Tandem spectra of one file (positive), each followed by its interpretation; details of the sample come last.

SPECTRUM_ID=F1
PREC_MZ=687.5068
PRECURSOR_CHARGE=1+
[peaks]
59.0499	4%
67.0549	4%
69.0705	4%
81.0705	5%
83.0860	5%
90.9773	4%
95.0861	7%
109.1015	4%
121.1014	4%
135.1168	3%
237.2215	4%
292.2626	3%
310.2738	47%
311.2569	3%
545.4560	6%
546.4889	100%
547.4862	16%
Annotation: Tentative composition C37H72N2O7P+. tR 3506 s.
Peak formulas, by exact mass: 59.0499 = C3H7O+; 81.0705 = C6H9+; 83.0860 = C6H11+; 95.0861 = C7H11+; 546.4889 = C35H64NO3+

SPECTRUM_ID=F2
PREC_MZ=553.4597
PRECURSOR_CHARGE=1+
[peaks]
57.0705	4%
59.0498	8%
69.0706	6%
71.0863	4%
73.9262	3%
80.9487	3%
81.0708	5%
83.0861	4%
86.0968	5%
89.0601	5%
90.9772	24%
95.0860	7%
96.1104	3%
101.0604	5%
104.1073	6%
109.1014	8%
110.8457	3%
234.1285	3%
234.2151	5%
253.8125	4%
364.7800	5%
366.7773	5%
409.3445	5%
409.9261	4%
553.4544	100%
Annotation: Fragments with one fitting formula: 109.1014 C8H13+, 104.1073 C5H14NO+, 101.0604 C5H9O2+, 95.0860 C7H11+, 89.0601 C4H9O2+, 86.0968 C5H12N+, 83.0861 C6H11+, 57.0705 C4H9+. Possible markers: 104.1073 (choline), 89.0601 (polyethylene glycol unit), 86.0968 (leucine or isoleucine immonium). tR 3569 s.

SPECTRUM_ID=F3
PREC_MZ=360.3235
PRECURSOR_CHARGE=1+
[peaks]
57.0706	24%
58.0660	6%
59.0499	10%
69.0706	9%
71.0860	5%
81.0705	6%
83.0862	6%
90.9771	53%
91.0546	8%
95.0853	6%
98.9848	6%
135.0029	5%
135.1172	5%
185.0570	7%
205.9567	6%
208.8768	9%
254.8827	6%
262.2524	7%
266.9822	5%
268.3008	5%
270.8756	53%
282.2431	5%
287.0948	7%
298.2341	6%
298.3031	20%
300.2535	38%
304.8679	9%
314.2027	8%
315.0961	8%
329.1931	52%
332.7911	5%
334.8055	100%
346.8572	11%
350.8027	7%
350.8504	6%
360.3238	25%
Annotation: The ion is C22H43NNaO+. Another ion of the same compound would help confirm this. tR 3581 s.

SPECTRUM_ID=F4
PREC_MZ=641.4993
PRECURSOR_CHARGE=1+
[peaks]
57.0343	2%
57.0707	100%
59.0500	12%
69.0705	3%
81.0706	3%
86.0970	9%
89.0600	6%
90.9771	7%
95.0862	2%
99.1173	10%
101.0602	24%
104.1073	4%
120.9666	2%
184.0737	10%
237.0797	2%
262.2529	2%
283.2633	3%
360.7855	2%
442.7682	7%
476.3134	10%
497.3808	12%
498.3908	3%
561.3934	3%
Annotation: Ion C37H69O8+, likely [M+H]+ of C37H68O8; structure open. tR 3354 s.
Peak formulas, by exact mass: 57.0707 = C4H9+; 59.0500 = C3H7O+; 99.1173 = C7H15+; 101.0602 = C5H9O2+
Candidates for C37H68O8 [M+H]+, with the chance of each: CCCCC(CC)C(=O)OCC(COC(=O)C(CC)CCCC)(COC(=O)C(CC)CCCC)COC(=O)C(CC)CCCC, p=0.39; CCCC(CCC)C(=O)OCC(COC(=O)C(CCC)CCC)(COC(=O)C(CCC)CCC)COC(=O)C(CCC)CCC, p=0.05; [3-octanoyloxy-2,2-bis(octanoyloxymethyl)propyl] octanoate, CCCCCCCC(=O)OCC(COC(=O)CCCCCCC)(COC(=O)CCCCCCC)COC(=O)CCCCCCC, p=0.05; none of these, p=0.51

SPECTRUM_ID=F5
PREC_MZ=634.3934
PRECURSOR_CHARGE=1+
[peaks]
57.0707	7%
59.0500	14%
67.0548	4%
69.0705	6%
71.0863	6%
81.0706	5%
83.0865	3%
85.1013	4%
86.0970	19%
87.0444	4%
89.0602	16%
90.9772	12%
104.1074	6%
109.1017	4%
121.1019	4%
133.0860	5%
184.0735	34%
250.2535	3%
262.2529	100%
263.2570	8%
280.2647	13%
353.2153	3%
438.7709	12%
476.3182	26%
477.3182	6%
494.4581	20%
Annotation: Fragments with one fitting formula: 104.1074 C5H14NO+, 89.0602 C4H9O2+, 86.0970 C5H12N+, 69.0705 C5H9+. Possible markers: 89.0602 (polyethylene glycol unit). tR 3375 s.

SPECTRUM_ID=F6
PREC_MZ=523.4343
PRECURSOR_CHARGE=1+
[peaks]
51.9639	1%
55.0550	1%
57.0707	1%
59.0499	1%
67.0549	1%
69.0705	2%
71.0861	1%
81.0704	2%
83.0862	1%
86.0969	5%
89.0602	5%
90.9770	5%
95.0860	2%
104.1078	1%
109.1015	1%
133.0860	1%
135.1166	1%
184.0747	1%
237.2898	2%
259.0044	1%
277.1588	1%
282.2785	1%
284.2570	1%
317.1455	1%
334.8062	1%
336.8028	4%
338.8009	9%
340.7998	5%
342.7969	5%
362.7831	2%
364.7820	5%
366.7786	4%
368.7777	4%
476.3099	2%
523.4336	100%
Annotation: Fragments with one fitting formula: 133.0860 C6H13O3+, 109.1015 C8H13+, 104.1078 C5H14NO+, 95.0860 C7H11+, 89.0602 C4H9O2+, 86.0969 C5H12N+, 83.0862 C6H11+, 81.0704 C6H9+, 71.0861 C5H11+, 69.0705 C5H9+. Possible markers: 133.0860 (polyethylene glycol unit), 89.0602 (polyethylene glycol unit). tR 3512 s.

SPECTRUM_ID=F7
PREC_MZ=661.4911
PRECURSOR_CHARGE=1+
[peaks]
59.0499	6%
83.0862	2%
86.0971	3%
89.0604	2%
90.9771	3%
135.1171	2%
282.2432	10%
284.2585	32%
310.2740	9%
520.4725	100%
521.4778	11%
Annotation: Ion C35H70N2O7P+, likely [M+H]+ of C35H69N2O7P; structure open. tR 3456 s.

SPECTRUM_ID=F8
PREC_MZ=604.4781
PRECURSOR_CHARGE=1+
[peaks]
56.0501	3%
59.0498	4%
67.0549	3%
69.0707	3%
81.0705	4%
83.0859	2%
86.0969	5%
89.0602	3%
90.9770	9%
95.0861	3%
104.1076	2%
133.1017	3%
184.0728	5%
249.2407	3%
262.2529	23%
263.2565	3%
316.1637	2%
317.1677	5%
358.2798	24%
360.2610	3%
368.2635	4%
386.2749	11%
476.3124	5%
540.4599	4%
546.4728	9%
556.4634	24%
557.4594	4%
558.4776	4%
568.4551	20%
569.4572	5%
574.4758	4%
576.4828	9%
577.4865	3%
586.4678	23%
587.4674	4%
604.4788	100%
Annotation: Fragments with one fitting formula: 133.1017 C10H13+, 104.1076 C5H14NO+, 95.0861 C7H11+, 89.0602 C4H9O2+, 86.0969 C5H12N+, 83.0859 C6H11+, 81.0705 C6H9+, 67.0549 C5H7+, 59.0498 C3H7O+, 56.0501 C3H6N+. tR 3375 s.

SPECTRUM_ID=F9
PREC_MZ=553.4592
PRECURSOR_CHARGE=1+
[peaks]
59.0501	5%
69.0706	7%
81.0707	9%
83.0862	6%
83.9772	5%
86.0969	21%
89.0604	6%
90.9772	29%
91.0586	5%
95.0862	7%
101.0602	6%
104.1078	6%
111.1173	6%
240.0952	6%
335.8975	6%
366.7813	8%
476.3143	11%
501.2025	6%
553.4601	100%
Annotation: Fragments with one fitting formula: 111.1173 C8H15+, 104.1078 C5H14NO+, 101.0602 C5H9O2+, 95.0862 C7H11+, 89.0604 C4H9O2+, 86.0969 C5H12N+, 83.0862 C6H11+, 69.0706 C5H9+. Possible markers: 104.1078 (choline), 89.0604 (polyethylene glycol unit), 86.0969 (leucine or isoleucine immonium). tR 3453 s.

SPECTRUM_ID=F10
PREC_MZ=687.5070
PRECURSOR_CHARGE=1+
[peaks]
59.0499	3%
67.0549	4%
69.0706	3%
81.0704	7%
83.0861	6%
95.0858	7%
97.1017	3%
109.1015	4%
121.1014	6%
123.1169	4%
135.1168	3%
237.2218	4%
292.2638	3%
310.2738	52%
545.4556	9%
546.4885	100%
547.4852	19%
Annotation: Tentative composition C37H72N2O7P+. tR 3531 s.
Peak formulas, by exact mass: 67.0549 = C5H7+; 81.0704 = C6H9+; 83.0861 = C6H11+; 95.0858 = C7H11+; 121.1014 = C9H13+; 123.1169 = C9H15+; 237.2218 = C16H29O+; 546.4885 = C35H64NO3+

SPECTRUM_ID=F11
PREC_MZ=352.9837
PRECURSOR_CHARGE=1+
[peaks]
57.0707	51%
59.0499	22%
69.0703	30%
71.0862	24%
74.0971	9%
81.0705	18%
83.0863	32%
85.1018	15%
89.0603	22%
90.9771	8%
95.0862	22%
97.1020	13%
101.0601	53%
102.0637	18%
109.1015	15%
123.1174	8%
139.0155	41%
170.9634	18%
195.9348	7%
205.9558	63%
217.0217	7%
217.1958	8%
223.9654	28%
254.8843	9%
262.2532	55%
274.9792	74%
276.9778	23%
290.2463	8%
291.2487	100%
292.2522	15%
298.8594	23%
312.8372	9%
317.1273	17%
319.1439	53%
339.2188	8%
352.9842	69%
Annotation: Fragments with one fitting formula: 123.1174 C9H15+, 109.1015 C8H13+, 101.0601 C5H9O2+, 97.1020 C7H13+, 95.0862 C7H11+, 89.0603 C4H9O2+, 85.1018 C6H13+, 81.0705 C6H9+, 74.0971 C4H12N+, 71.0862 C5H11+, 69.0703 C5H9+. Possible markers: 89.0603 (polyethylene glycol unit). tR 3515 s.

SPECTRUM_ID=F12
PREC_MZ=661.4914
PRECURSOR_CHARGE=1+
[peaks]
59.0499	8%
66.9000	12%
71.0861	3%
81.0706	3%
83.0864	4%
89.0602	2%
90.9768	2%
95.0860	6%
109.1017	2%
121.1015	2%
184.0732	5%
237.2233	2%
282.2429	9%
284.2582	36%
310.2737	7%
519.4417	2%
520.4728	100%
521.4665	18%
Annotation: Ion C35H70N2O7P+, likely [M+H]+ of C35H69N2O7P; structure open. tR 3519 s.
Peak formulas, by exact mass: 59.0499 = C3H7O+; 83.0864 = C6H11+; 95.0860 = C7H11+; 184.0732 = C5H15NO4P+; 282.2429 = C17H32NO2+; 520.4728 = C33H62NO3+

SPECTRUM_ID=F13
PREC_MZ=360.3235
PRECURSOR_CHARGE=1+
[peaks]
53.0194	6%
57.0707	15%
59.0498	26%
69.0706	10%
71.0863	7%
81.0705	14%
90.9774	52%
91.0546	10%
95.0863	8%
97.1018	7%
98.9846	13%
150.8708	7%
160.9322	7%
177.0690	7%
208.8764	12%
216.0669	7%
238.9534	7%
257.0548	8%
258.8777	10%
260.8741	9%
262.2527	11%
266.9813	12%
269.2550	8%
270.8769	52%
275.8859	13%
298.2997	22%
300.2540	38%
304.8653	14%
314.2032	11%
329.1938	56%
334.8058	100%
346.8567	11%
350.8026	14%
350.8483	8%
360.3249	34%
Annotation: The ion is C22H43NNaO+. Another ion of the same compound would help confirm this. tR 3510 s.

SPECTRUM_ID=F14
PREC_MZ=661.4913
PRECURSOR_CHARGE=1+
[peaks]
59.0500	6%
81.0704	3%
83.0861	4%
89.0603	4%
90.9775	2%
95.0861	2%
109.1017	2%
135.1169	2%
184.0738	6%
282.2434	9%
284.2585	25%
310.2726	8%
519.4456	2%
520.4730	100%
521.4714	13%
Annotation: Tentative composition C35H70N2O7P+. tR 3492 s.
Peak formulas, by exact mass: 59.0500 = C3H7O+; 83.0861 = C6H11+; 184.0738 = C5H15NO4P+; 282.2434 = C17H32NO2+; 284.2585 = C17H34NO2+; 520.4730 = C33H62NO3+; 521.4714 = C30H66O4P+

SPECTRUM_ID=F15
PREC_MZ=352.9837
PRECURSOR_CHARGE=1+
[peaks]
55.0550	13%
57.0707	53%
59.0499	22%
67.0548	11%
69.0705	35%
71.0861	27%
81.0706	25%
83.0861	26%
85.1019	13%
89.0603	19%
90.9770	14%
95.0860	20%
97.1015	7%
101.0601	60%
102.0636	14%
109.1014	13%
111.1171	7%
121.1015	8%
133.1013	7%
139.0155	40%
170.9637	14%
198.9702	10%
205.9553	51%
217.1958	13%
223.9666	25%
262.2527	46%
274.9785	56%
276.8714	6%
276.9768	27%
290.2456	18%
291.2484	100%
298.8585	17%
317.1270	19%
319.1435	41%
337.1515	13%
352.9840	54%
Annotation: Fragments with one fitting formula: 133.1013 C10H13+, 121.1015 C9H13+, 111.1171 C8H15+, 109.1014 C8H13+, 101.0601 C5H9O2+, 97.1015 C7H13+, 95.0860 C7H11+, 89.0603 C4H9O2+, 85.1019 C6H13+, 83.0861 C6H11+, 81.0706 C6H9+, 71.0861 C5H11+, 69.0705 C5H9+, 67.0548 C5H7+. Possible markers: 89.0603 (polyethylene glycol unit). tR 3481 s.

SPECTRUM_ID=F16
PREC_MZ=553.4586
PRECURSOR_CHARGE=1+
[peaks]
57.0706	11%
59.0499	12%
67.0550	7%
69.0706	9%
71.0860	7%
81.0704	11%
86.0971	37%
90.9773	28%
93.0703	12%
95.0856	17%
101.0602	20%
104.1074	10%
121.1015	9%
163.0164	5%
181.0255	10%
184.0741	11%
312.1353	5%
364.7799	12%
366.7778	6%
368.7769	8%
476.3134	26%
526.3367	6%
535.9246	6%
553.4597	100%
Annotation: Fragments with one fitting formula: 121.1015 C9H13+, 104.1074 C5H14NO+, 101.0602 C5H9O2+, 95.0856 C7H11+, 93.0703 C7H9+, 86.0971 C5H12N+, 81.0704 C6H9+, 71.0860 C5H11+, 69.0706 C5H9+. Possible markers: 104.1074 (choline). tR 3492 s.

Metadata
Source: Bathymodiolus brooksi
Instrument: Q Exactive
Preparation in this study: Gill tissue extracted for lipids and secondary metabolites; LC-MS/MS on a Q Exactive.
Sample metadata: material: gill tissue
Project: Bathymodiolus comp
Accession: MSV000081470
